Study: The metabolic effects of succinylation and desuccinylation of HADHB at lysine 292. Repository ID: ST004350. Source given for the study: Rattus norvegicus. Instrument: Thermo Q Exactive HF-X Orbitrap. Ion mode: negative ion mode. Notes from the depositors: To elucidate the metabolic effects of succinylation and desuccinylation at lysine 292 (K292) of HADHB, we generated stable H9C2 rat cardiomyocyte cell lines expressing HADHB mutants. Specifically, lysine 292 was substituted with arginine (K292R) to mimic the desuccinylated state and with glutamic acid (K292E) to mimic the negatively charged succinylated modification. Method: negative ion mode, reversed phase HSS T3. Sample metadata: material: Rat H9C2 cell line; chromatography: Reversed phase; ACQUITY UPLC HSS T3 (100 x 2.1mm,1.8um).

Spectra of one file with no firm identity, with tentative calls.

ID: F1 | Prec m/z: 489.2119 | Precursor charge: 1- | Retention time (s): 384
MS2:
59.0127 ... 100.0 "C2H3O2-"
78.9577 ... 5.9
105.0694 ... 6.5 "C8H9-"
149.0596 ... 56.6 "C9H9O2-"
283.1083 ... 14.1
$$$$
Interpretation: Best ion formula, uncertain: C26H33O9-.

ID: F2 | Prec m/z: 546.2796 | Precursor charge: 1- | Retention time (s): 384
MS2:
78.9577 ... 38.6 "O3P-"
96.9681 ... 3.4
143.0453 ... 4.3
152.9945 ... 100.0
459.2485 ... 3.0
464.3182 ... 3.1
$$$$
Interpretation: Probably LPS 18:0, C24H48NO9P, as [M+Na-2H]-. Another ion of the same compound would help confirm this.

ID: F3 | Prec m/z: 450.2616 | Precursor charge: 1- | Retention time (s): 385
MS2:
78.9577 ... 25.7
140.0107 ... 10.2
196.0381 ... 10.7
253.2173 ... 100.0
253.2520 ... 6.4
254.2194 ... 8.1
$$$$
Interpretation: Composition C21H41NO7P-; not identified further.

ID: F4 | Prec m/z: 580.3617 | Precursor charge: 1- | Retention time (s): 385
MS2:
59.0128 ... 15.9 "C2H3O2-"
78.9578 ... 33.3 "O3P-"
152.9947 ... 22.4 "C3H6O5P-"
196.8927 ... 5.1
224.0698 ... 8.9 "C14H10NO2-"
281.2464 ... 100.0 "C18H33O2-"
282.2517 ... 12.1
283.2624 ... 6.8 "C18H35O2-"
301.2178 ... 6.4
506.3225 ... 4.1 "C25H49NO7P-"
$$$$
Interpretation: Tentatively the lipid LPC 18:1 (C26H52NO7P, [M+CH3COO]-).

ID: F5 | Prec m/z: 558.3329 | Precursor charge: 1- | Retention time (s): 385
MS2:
78.9579 ... 12.8
144.1091 ... 5.2
152.9947 ... 4.7
224.0698 ... 9.3
283.2623 ... 100.0 "C18H35O2-"
284.2680 ... 12.0
508.3350 ... 5.8
$$$$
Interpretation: Probably LPC 18:0, C26H54NO7P, as [M+Cl]-.

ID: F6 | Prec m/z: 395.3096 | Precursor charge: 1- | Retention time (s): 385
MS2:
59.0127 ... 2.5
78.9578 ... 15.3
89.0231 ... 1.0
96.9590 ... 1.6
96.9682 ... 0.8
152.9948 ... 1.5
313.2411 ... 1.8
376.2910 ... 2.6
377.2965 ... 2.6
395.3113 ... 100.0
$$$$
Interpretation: Mass differences fit H2O to 377.2965. Fragments with one fitting formula: 89.0231 C3H5O3-, 59.0127 C2H3O2-.

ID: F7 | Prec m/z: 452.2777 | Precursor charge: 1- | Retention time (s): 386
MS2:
78.9577 ... 25.7 "O3P-"
96.9681 ... 3.7
152.9946 ... 3.5
168.0425 ... 3.4
224.0699 ... 8.0
227.1991 ... 100.0 "C14H27O2-"
228.2060 ... 7.3
255.2333 ... 3.8
$$$$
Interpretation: Probably LPE 16:0, C21H44NO7P, as [M-H]-.

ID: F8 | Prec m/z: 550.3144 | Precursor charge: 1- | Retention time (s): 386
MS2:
59.0128 ... 31.1 "C2H3O2-"
78.9578 ... 50.1 "O3P-"
96.9679 ... 4.7 "H2O4P-"
116.9271 ... 4.5
152.9947 ... 41.1 "C3H6O5P-"
168.0426 ... 5.3 "C4H11NO4P-"
224.0699 ... 11.7 "C14H10NO2-"
251.2008 ... 100.0 "C16H27O2-"
252.2036 ... 9.8
253.2173 ... 4.2
$$$$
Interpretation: Tentatively the lipid LPC 16:2 (C24H46NO7P, [M+CH3COO]-).

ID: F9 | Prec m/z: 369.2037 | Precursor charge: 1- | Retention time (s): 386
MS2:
78.9577 ... 100.0 "O3P-"
$$$$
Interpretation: C16H34O7P-; most likely C16H35O7P as [M-H]-. No structure assigned.

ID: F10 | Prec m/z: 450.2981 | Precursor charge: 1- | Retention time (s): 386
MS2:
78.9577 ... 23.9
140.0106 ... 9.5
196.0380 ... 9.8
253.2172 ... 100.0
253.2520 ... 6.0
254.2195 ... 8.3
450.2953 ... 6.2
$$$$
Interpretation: Composition C22H45NO6P-; not identified further. This scan alone may not settle the call.

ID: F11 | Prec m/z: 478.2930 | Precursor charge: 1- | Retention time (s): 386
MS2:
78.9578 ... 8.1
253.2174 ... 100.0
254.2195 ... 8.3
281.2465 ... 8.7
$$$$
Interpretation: Best ion formula, uncertain: C23H45NO7P-. This scan alone may not settle the call.

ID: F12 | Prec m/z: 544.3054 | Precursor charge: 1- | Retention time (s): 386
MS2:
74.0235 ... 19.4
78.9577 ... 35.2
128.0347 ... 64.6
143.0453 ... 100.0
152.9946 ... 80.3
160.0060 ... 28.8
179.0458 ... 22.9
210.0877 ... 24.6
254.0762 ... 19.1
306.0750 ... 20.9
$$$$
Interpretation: Fragments with one fitting formula: 143.0453 C5H7N2O3-, 128.0347 C5H6NO3-, 74.0235 C2H4NO2-. Commonly read as 74.0235 (glycinate), though other structures fit.

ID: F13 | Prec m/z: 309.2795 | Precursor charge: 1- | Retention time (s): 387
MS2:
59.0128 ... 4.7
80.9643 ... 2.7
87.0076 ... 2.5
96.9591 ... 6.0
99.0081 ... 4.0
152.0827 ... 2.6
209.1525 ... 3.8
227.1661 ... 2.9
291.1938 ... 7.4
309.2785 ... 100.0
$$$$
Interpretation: C20H37O2-; most likely C20H38O2 as [M-H]-. No structure assigned.

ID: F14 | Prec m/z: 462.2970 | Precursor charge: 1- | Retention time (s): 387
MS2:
78.9577 ... 100.0 "O3P-"
96.9590 ... 6.1
140.0106 ... 37.9 "C2H7NO4P-"
152.9946 ... 18.2 "C3H6O5P-"
196.0381 ... 43.9
265.2162 ... 7.3 "C17H29O2-"
265.2533 ... 19.7
281.2462 ... 63.8 "C18H33O2-"
283.2626 ... 9.5 "C18H35O2-"
462.2955 ... 27.8 "C23H45NO6P- precursor"
$$$$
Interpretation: C23H45NO6P-; most likely C23H46NO6P as [M-H]-. No structure assigned. Class: Glycerophospholipids.

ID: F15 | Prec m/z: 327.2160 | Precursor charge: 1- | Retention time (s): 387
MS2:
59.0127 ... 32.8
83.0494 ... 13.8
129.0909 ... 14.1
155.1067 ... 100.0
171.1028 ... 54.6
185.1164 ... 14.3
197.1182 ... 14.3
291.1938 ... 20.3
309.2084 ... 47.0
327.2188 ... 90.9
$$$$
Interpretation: Mass differences fit 2 H2O to 291.1938. Fragments with one fitting formula: 155.1067 C9H15O2-, 83.0494 C5H7O-, 59.0127 C2H3O2-.
